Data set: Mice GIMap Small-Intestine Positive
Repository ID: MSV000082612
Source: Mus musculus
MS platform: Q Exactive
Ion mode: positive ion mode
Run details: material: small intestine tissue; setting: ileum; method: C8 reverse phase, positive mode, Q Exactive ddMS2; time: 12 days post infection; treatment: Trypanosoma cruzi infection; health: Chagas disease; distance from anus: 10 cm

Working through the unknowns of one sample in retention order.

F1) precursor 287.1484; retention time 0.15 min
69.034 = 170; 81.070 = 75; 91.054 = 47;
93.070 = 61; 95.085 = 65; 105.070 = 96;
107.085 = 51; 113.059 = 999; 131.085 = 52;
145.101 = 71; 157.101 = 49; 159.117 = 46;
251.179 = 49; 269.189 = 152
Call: Tentatively C=C(C)C(=O)OCCOCCOCCOC(=O)C(=C)C or a related isomer (C14H22O6, [M+H]+). Estimated probability 0.51.
Peak formulas, by exact mass: 69.034 = C4H5O+ | 81.070 = C6H9+ | 91.054 = C7H7+ | 93.070 = C7H9+ | 95.085 = C7H11+ | 105.070 = C8H9+ | 107.085 = C8H11+ | 113.059 = C6H9O2+ | 131.085 = C10H11+ | 145.101 = C11H13+ | 157.101 = C12H13+ | 159.117 = C12H15+
Candidates for C14H22O6 [M+H]+, with the chance of each: 0.42 C=C(C)C(=O)OCCOCCOCCOC(=O)C(=C)C | 0.58 something else

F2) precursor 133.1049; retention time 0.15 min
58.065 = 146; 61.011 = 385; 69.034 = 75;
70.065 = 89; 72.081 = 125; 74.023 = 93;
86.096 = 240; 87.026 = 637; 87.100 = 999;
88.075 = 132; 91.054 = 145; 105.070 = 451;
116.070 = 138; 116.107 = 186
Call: The ion is C6H14NO2+. The selected precursor is its M+1 isotope peak.

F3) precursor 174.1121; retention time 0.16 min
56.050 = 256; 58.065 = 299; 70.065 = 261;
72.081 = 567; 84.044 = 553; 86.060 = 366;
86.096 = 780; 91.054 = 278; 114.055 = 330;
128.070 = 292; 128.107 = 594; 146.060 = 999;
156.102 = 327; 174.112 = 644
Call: Likely formula C8H15NO3 ([M+H]+, ion C8H16NO3+). Estimated probability 0.71.
Peak formulas, by exact mass: 56.050 = C3H6N+ | 58.065 = C3H8N+ | 70.065 = C4H8N+ | 72.081 = C4H10N+ | 84.044 = C4H6NO+ (loss of C4H10O2) | 86.060 = C4H8NO+ (loss of C4H8O2) | 86.096 = C5H12N+ (loss of C3H4O3) | 91.054 = C7H7+ (loss of CH9NO3) | 114.055 = C5H8NO2+ (loss of C3H8O) | 128.070 = C6H10NO2+ (loss of C2H6O) | 128.107 = C7H14NO+ (loss of CH2O2) | 156.102 = C8H14NO2+ (loss of H2O) | 174.112 = precursor

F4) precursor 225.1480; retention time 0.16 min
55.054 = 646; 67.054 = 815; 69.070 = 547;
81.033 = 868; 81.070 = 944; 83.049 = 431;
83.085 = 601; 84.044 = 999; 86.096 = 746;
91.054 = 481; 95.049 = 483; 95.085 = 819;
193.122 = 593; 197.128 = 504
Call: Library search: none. No formula scored well. Precursor loses CH4O to 193.122. Fragments with one fitting formula: 95.085 C7H11+, 95.049 C6H7O+, 91.054 C7H7+, 86.096 C5H12N+, 83.085 C6H11+, 83.049 C5H7O+, 81.070 C6H9+, 81.033 C5H5O+, 69.070 C5H9+, 67.054 C5H7+, 55.054 C4H7+.

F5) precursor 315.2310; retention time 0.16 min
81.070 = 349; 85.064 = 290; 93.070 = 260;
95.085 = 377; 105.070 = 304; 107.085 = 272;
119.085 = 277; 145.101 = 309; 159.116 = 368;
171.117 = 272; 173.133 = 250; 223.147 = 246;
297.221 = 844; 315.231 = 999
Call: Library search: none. No formula scored well. Precursor loses H2O to 297.221. Fragments with one fitting formula: 173.133 C13H17+, 171.117 C13H15+, 159.116 C12H15+, 145.101 C11H13+, 119.085 C9H11+, 107.085 C8H11+, 105.070 C8H9+, 95.085 C7H11+, 93.070 C7H9+, 85.064 C5H9O+, 81.070 C6H9+.

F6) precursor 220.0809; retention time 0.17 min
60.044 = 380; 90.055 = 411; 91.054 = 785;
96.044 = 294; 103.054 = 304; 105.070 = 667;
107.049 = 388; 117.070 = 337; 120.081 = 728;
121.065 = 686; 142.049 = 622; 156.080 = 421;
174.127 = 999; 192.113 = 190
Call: The ion is C8H14NO6+.

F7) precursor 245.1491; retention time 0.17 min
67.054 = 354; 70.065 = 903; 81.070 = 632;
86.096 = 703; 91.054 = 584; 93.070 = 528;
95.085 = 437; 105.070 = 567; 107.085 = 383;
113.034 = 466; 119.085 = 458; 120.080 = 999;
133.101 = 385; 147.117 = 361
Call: Ion formula probably C11H21N2O4+. Estimated probability 0.80.
Peak formulas, by exact mass: 67.054 = C5H7+ | 70.065 = C4H8N+ | 81.070 = C6H9+ | 86.096 = C5H12N+ | 91.054 = C7H7+ | 93.070 = C7H9+ | 95.085 = C7H11+ | 105.070 = C8H9+ | 107.085 = C8H11+ | 113.034 = C4H5N2O2+ | 119.085 = C9H11+ | 120.080 = C8H10N+ | 133.101 = C10H13+

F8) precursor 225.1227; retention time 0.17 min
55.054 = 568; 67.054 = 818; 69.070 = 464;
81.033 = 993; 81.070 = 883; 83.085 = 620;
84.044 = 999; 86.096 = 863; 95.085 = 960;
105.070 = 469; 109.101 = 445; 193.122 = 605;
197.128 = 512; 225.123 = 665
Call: Likely formula C11H16N2O3 ([M+H]+, ion C11H17N2O3+). Estimated probability 0.71.
Peak formulas, by exact mass: 55.054 = C4H7+ | 67.054 = C5H7+ | 69.070 = C5H9+ | 81.033 = C5H5O+ | 81.070 = C6H9+ | 83.085 = C6H11+ | 84.044 = C4H6NO+ | 86.096 = C5H12N+ | 95.085 = C7H11+ | 105.070 = C8H9+ | 109.101 = C8H13+ | 197.128 = C10H17N2O2+ (loss of CO) | 225.123 = precursor
Candidates for C11H16N2O3 [M+H]+, with the chance of each: 0.11 Butalbital, C=CCC1(CC(C)C)C(=O)NC(=O)NC1=O | 0.89 something else
